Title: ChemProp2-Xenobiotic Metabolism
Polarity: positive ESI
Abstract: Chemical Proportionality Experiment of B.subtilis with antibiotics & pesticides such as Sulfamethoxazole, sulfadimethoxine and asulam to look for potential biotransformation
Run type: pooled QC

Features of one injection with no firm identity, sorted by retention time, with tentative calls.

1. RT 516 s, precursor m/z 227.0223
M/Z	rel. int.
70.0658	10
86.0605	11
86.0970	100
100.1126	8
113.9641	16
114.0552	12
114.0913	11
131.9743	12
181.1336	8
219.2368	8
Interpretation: Likely inorganic or metal-containing ion. This scan alone may not settle the call.

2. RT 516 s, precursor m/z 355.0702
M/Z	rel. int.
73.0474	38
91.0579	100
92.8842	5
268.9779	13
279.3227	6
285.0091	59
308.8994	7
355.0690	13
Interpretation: Likely siloxane background ion.

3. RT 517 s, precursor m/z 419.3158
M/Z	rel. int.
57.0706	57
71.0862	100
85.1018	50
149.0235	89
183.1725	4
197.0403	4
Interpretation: C26H43O4+; most likely C26H42O4 as [M+H]+. No structure assigned. Class: Benzene and substituted derivatives.
Possible structures for C26H42O4 [M+H]+ (probability): Diisononyl phthalate, CC(C)CCCCCCOC(=O)c1ccccc1C(=O)OCCCCCCC(C)C, p=30%; Bis(3,5,5-trimethylhexyl) phthalate, CC(CCOC(=O)c1ccccc1C(=O)OCCC(C)CC(C)(C)C)CC(C)(C)C, p=5%; bis(2,4-dimethylheptyl) benzene-1,2-dicarboxylate, CCCC(C)CC(C)COC(=O)c1ccccc1C(=O)OCC(C)CC(C)CCC, p=3%; not listed, p=62%
Assigned peaks: 57.0706: C4H9+; 71.0862: C5H11+; 85.1018: C6H13+; 149.0235: C8H5O3+

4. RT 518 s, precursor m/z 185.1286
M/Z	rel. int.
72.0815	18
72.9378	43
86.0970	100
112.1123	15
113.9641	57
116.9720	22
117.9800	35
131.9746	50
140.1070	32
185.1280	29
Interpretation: C9H17N2O2+; most likely C9H16N2O2 as [M+H]+. No structure assigned. Much of the strong signal is not assigned to this ion.

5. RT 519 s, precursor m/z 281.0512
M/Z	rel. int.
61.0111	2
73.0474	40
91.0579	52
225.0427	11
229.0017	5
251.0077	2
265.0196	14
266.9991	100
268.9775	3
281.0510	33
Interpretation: Likely siloxane background ion.

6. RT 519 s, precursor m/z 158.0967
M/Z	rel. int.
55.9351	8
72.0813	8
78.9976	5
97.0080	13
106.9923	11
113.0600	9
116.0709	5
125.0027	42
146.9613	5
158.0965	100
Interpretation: No annotation.

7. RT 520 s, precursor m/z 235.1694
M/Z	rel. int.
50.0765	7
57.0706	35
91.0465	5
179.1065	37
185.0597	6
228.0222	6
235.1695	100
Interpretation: [M+H]+ of C15H22O2; best candidate, uncertain: 3,5-Ditert-butyl-4-hydroxybenzaldehyde, CC(C)(C)c1cc(C=O)cc(C(C)(C)C)c1O.
Possible structures for C15H22O2 [M+H]+ (probability): 3,5-Ditert-butyl-4-hydroxybenzaldehyde, CC(C)(C)c1cc(C=O)cc(C(C)(C)C)c1O, p=52%; 3,5-Di-tert-butylsalicylaldehyde, CC(C)(C)c1cc(C=O)c(O)c(C(C)(C)C)c1, p=4%; not listed, p=44%
Assigned peaks: 57.0706: C4H9+ (loss of C11H14O2); 179.1065: C11H15O2+ (loss of C4H8); 235.1695: C15H23O2+ precursor

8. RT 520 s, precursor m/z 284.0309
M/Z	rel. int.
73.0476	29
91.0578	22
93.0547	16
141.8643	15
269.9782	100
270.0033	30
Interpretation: Likely inorganic or metal-containing ion. This scan alone may not settle the call.

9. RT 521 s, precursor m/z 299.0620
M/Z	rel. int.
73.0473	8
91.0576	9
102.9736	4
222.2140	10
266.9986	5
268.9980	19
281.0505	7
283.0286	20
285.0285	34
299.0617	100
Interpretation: Likely metal adduct ion.

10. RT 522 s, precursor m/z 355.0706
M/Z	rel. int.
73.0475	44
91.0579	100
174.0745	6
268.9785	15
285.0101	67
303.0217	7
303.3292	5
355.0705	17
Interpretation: Likely siloxane background ion.

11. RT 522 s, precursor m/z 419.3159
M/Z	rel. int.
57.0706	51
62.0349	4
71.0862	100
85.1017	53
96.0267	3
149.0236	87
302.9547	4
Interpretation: C26H43O4+; most likely C26H42O4 as [M+H]+. No structure assigned. Class: Benzene and substituted derivatives.
Possible structures for C26H42O4 [M+H]+ (probability): Diisononyl phthalate, CC(C)CCCCCCOC(=O)c1ccccc1C(=O)OCCCCCCC(C)C, p=30%; Bis(3,5,5-trimethylhexyl) phthalate, CC(CCOC(=O)c1ccccc1C(=O)OCCC(C)CC(C)(C)C)CC(C)(C)C, p=5%; bis(2,4-dimethylheptyl) benzene-1,2-dicarboxylate, CCCC(C)CC(C)COC(=O)c1ccccc1C(=O)OCC(C)CC(C)CCC, p=3%; not listed, p=62%
Assigned peaks: 57.0706: C4H9+; 71.0862: C5H11+; 85.1017: C6H13+; 149.0236: C8H5O3+

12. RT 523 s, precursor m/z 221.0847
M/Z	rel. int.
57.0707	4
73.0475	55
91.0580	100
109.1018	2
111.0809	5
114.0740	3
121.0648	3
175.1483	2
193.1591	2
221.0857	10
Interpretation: Likely metal adduct ion. This scan alone may not settle the call.

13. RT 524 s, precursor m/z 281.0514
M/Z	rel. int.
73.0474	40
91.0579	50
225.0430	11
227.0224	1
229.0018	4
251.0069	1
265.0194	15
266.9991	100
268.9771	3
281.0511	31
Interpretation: Likely siloxane background ion.

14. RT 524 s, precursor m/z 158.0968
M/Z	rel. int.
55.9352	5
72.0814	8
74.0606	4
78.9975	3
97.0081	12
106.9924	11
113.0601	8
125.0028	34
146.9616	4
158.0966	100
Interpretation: Unknown.

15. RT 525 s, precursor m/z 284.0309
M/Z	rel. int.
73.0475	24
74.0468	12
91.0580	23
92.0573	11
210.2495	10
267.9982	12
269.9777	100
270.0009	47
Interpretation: Likely inorganic or metal-containing ion. This scan alone may not settle the call.

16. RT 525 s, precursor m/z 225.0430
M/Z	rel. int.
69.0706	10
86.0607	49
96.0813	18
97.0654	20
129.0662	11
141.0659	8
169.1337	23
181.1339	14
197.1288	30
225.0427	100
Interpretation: Fragments with one fitting formula: 97.0654 C6H9O+, 86.0607 C4H8NO+.

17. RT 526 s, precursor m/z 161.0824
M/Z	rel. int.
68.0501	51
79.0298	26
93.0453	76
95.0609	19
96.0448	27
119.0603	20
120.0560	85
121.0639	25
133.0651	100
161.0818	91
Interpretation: Composition C8H9N4+; not identified further.
Assigned peaks: 68.0501: C4H6N+ (loss of C4H3N3); 79.0298: C4H3N2+ (loss of C4H6N2); 93.0453: C5H5N2+ (loss of C3H4N2); 95.0609: C5H7N2+ (loss of C3H2N2); 119.0603: C7H7N2+ (loss of CH2N2); 120.0560: C6H6N3+ (loss of C2H3N); 121.0639: C6H7N3+•; 161.0818: C8H9N4+ precursor

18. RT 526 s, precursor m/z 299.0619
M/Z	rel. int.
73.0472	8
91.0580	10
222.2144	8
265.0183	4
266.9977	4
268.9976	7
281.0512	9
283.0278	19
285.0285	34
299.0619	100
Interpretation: Likely metal adduct ion.

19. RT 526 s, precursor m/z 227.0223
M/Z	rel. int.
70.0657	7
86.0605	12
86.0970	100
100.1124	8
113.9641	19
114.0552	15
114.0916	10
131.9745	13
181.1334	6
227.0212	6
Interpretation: Likely inorganic or metal-containing ion. This scan alone may not settle the call.

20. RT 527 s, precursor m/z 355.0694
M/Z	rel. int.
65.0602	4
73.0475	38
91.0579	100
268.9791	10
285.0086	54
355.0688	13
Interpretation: Likely siloxane background ion.

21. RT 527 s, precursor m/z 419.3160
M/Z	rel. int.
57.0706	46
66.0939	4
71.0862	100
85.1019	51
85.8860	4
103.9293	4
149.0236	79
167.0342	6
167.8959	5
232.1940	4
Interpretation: C26H43O4+; most likely C26H42O4 as [M+H]+. No structure assigned.
Possible structures for C26H42O4 [M+H]+ (probability): Diisononyl phthalate, CC(C)CCCCCCOC(=O)c1ccccc1C(=O)OCCCCCCC(C)C, p=30%; Bis(3,5,5-trimethylhexyl) phthalate, CC(CCOC(=O)c1ccccc1C(=O)OCCC(C)CC(C)(C)C)CC(C)(C)C, p=5%; bis(2,4-dimethylheptyl) benzene-1,2-dicarboxylate, CCCC(C)CC(C)COC(=O)c1ccccc1C(=O)OCC(C)CC(C)CCC, p=3%; not listed, p=62%
Assigned peaks: 57.0706: C4H9+; 71.0862: C5H11+; 85.1019: C6H13+; 149.0236: C8H5O3+; 167.0342: C8H7O4+

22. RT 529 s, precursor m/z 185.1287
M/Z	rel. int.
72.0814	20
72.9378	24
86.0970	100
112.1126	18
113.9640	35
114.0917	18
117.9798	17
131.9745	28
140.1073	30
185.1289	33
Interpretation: C9H17N2O2+; most likely C9H16N2O2 as [M+H]+. No structure assigned. Class: Carboxylic acids and derivatives.
Possible structures for C9H16N2O2 [M+H]+ (probability): 3-[(2S)-Butan-2-yl]-6-methylpiperazine-2,5-dione, CCC(C)C1NC(=O)C(C)NC1=O, p=7%; 3-methyl-6-(2-methylpropyl)piperazine-2,5-dione, CC(C)CC1NC(=O)C(C)NC1=O, p=6%; not listed, p=87%
Assigned peaks: 72.0814: C4H10N+ (loss of C5H7NO2); 86.0970: C5H12N+ (loss of C4H5NO2); 112.1126: C7H14N+ (loss of C2H3NO2); 114.0917: C6H12NO+ (loss of C3H5NO); 140.1073: C8H14NO+ (loss of CH3NO); 185.1289: C9H17N2O2+ precursor

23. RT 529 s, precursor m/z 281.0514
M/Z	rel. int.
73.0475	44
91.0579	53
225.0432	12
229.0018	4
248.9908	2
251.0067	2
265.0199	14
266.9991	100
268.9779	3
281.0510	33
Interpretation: Likely siloxane background ion.

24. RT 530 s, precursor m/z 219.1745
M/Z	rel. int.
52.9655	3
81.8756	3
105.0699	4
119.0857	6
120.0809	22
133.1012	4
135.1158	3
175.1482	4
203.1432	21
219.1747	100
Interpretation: Fragments with one fitting formula: 133.1012 C10H13+, 119.0857 C9H11+, 105.0699 C8H9+.

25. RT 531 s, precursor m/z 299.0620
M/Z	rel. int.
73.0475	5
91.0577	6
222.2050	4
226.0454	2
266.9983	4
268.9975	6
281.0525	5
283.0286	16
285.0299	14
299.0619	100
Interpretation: Likely metal adduct ion.

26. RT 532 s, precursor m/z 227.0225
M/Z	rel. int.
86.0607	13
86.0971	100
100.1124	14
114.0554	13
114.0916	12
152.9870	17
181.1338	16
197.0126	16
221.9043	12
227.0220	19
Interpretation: Likely inorganic or metal-containing ion. This scan alone may not settle the call.

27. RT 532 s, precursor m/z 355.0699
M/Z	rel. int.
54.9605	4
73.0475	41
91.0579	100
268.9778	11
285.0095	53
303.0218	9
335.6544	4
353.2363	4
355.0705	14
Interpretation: Likely siloxane background ion.

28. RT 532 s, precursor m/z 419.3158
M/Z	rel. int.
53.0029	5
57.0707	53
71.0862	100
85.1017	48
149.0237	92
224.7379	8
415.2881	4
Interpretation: C26H43O4+; most likely C26H42O4 as [M+H]+. No structure assigned. Class: Benzene and substituted derivatives.
Possible structures for C26H42O4 [M+H]+ (probability): Diisononyl phthalate, CC(C)CCCCCCOC(=O)c1ccccc1C(=O)OCCCCCCC(C)C, p=30%; Bis(3,5,5-trimethylhexyl) phthalate, CC(CCOC(=O)c1ccccc1C(=O)OCCC(C)CC(C)(C)C)CC(C)(C)C, p=5%; bis(2,4-dimethylheptyl) benzene-1,2-dicarboxylate, CCCC(C)CC(C)COC(=O)c1ccccc1C(=O)OCC(C)CC(C)CCC, p=3%; not listed, p=62%
Assigned peaks: 53.0029: C3HO+; 57.0707: C4H9+; 71.0862: C5H11+; 85.1017: C6H13+; 149.0237: C8H5O3+

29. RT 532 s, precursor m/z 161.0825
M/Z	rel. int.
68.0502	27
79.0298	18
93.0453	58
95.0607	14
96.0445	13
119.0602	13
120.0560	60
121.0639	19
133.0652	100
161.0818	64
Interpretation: Composition C8H9N4+; not identified further.
Assigned peaks: 68.0502: C4H6N+ (loss of C4H3N3); 79.0298: C4H3N2+ (loss of C4H6N2); 93.0453: C5H5N2+ (loss of C3H4N2); 95.0607: C5H7N2+ (loss of C3H2N2); 119.0602: C7H7N2+ (loss of CH2N2); 120.0560: C6H6N3+ (loss of C2H3N); 121.0639: C6H7N3+•; 161.0818: C8H9N4+ precursor

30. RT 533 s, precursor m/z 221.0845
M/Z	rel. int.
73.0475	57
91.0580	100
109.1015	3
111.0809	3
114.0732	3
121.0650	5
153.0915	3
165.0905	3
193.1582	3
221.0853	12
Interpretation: Likely metal adduct ion. This scan alone may not settle the call.

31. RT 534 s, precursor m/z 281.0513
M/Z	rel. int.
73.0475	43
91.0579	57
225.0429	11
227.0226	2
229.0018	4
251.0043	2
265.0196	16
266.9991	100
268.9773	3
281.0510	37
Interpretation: Likely siloxane background ion.

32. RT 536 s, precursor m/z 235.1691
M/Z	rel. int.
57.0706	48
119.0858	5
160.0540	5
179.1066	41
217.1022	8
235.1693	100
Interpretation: C15H23O2+; most likely C15H22O2 as [M+H]+. No structure assigned.
Possible structures for C15H22O2 [M+H]+ (probability): 3,5-Ditert-butyl-4-hydroxybenzaldehyde, CC(C)(C)c1cc(C=O)cc(C(C)(C)C)c1O, p=36%; 3,5-Di-tert-butylsalicylaldehyde, CC(C)(C)c1cc(C=O)c(O)c(C(C)(C)C)c1, p=5%; not listed, p=59%
Assigned peaks: 57.0706: C4H9+ (loss of C11H14O2); 119.0858: C9H11+ (loss of C6H12O2); 179.1066: C11H15O2+ (loss of C4H8); 235.1693: C15H23O2+ precursor

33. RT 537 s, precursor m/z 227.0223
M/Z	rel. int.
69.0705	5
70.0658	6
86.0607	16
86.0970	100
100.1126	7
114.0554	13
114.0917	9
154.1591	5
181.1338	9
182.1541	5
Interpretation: Likely inorganic or metal-containing ion. This scan alone may not settle the call.

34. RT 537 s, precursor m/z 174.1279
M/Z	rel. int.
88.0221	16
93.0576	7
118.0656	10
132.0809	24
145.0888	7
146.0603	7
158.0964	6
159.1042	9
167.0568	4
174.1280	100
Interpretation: [M+H]+ of C12H15N; a weak lead is 2,2,4-Trimethyl-1,2-dihydroquinoline, CC1=CC(C)(C)Nc2ccccc21 or something close to it.
Possible structures for C12H15N [M+H]+ (probability): 2,2,4-Trimethyl-1,2-dihydroquinoline, CC1=CC(C)(C)Nc2ccccc21, p=41%; not listed, p=59%
Assigned peaks: 93.0576: C6H7N+•; 118.0656: C8H8N+ (loss of C4H8); 132.0809: C9H10N+ (loss of C3H6); 145.0888: C10H11N+•; 158.0964: C11H12N+ (loss of CH4); 159.1042: C11H13N+•; 174.1280: C12H16N+ precursor

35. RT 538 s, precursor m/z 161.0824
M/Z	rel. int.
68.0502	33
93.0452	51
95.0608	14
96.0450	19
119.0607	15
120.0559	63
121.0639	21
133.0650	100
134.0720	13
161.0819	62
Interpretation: Composition C8H9N4+; not identified further.
Assigned peaks: 68.0502: C4H6N+ (loss of C4H3N3); 93.0452: C5H5N2+ (loss of C3H4N2); 95.0608: C5H7N2+ (loss of C3H2N2); 119.0607: C7H7N2+ (loss of CH2N2); 120.0559: C6H6N3+ (loss of C2H3N); 121.0639: C6H7N3+•; 134.0720: C7H8N3+ (loss of HCN); 161.0819: C8H9N4+ precursor
